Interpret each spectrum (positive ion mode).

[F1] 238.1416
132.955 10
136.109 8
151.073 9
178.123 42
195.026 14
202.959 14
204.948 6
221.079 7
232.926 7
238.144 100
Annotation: Ion formula C13H20NO3+; adduct and structure open. A better scan would help confirm this. RT = 4.7 min

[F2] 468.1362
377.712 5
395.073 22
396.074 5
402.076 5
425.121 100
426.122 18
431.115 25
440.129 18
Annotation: No annotation. RT = 5.3 min

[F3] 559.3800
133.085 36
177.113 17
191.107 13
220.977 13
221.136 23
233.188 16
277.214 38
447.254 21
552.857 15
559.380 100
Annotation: Tentative composition C30H55O9+. A better scan would help confirm this. RT = 8.2 min

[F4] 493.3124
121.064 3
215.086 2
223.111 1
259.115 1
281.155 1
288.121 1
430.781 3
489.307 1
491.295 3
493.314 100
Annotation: Ion formula C26H46NaO7+; adduct and structure open. Another ion of the same compound would help confirm this. RT = 8.6 min

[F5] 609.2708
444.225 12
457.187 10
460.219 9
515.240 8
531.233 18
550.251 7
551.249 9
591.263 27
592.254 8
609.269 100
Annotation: Mass differences fit H2O to 591.263. Assigned ions: 591.263 C35H35N4O5+, 444.225 C27H30N3O3+. Tentative composition C35H37N4O6+. Confidence 0.59. RT = 9.7 min

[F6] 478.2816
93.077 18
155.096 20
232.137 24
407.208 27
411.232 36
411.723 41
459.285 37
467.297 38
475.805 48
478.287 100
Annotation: Not annotated. RT = 10.1 min

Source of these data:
Organism: Citrus sinensis
Acquired on: maXis 4G
Material: leaf
Extract: ethanol (100%)
Data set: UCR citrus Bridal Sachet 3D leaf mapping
Keywords: citrus, orange, HLB, greening, leaf
